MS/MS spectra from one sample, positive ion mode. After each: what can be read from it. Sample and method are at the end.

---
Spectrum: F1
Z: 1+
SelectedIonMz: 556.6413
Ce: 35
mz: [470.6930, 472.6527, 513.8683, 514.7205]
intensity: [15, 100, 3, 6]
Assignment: Likely inorganic or metal-containing ion. Confidence 0.65. Retention time: 11.0 min.

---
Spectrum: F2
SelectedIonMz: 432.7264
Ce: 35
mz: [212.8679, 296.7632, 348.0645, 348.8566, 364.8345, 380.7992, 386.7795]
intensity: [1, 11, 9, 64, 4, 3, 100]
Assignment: Likely inorganic or metal-containing ion. Confidence 0.65. Retention time: 11.0 min.

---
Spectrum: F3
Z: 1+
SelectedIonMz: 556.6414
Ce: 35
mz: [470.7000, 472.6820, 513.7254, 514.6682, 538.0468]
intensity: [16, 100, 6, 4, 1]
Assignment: Likely inorganic or metal-containing ion. Confidence 0.65. Retention time: 11.0 min.

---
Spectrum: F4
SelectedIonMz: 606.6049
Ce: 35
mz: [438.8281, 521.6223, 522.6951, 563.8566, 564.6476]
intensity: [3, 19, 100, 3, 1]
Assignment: Likely inorganic or metal-containing ion. Confidence 0.65. Retention time: 11.0 min.

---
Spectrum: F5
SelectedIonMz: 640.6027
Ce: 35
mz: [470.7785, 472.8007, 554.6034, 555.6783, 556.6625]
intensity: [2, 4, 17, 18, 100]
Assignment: Likely inorganic or metal-containing ion. Confidence 0.65. Retention time: 11.0 min.

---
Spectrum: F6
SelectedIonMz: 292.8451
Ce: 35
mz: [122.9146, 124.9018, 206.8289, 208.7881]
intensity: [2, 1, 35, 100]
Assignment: Likely inorganic or metal-containing ion. Confidence 0.65. Retention time: 11.1 min.

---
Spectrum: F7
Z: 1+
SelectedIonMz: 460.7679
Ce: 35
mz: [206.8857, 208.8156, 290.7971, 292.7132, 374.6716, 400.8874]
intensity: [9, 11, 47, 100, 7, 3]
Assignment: Likely inorganic or metal-containing ion. A better scan would help confirm this. Confidence 0.78. Retention time: 11.1 min.

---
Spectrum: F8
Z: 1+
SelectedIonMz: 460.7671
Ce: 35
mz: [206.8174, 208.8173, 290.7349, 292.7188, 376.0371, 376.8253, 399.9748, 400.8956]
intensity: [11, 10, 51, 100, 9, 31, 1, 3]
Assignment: Likely inorganic or metal-containing ion. Confidence 0.80. Retention time: 11.1 min.

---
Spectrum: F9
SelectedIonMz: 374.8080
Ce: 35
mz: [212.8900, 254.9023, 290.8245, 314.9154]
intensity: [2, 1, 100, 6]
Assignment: Likely inorganic or metal-containing ion. A better scan would help confirm this. Confidence 0.78. Retention time: 11.2 min.

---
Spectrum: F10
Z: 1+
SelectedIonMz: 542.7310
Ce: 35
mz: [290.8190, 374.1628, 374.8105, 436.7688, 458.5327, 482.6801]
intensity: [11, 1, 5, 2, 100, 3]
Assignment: Likely inorganic or metal-containing ion. Confidence 0.65. Retention time: 11.2 min.

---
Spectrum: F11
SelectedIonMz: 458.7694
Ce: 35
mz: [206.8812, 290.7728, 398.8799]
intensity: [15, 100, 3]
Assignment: Likely inorganic or metal-containing ion. A better scan would help confirm this. Confidence 0.78. Retention time: 11.2 min.

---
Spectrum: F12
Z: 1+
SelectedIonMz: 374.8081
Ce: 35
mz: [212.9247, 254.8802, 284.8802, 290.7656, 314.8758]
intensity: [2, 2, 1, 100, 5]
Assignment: Likely inorganic or metal-containing ion. Confidence 0.65. Retention time: 11.2 min.

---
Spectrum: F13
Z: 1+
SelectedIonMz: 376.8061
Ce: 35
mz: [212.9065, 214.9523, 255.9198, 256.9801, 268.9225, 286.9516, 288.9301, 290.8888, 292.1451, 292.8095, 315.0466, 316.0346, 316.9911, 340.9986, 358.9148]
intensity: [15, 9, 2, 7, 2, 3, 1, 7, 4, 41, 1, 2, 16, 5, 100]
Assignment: Likely inorganic or metal-containing ion. Confidence 0.65. Retention time: 11.2 min.

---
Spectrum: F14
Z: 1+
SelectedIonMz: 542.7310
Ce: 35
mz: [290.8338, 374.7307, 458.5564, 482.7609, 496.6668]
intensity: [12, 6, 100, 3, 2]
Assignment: Likely inorganic or metal-containing ion. A better scan would help confirm this. Confidence 0.78. Retention time: 11.2 min.

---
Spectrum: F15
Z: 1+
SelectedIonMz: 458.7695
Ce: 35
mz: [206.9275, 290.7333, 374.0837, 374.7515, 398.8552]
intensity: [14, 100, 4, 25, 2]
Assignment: Likely inorganic or metal-containing ion. Confidence 0.80. Retention time: 11.2 min.

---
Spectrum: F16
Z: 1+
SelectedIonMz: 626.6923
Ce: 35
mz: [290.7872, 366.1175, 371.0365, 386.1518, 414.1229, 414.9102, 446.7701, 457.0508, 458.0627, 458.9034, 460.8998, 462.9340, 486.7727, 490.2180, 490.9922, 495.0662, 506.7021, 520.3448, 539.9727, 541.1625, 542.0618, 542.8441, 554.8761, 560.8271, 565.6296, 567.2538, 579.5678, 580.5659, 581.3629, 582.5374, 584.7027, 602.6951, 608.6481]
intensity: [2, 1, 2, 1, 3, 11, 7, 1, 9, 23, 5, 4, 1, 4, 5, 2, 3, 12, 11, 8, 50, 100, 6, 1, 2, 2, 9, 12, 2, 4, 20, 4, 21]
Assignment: Likely inorganic or metal-containing ion. Confidence 0.65. Retention time: 11.2 min.

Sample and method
Listed for the study as a whole: Petroselinum crispum, blank sample
Mass spectrometer: LTQ-FT (Thermo Fisher Scientific)
Sample metadata: cultivar: Paramount; tissue: shoot; treatment: cultivation shelf grown
Dataset: LC-MS analysis of parsley
Accession: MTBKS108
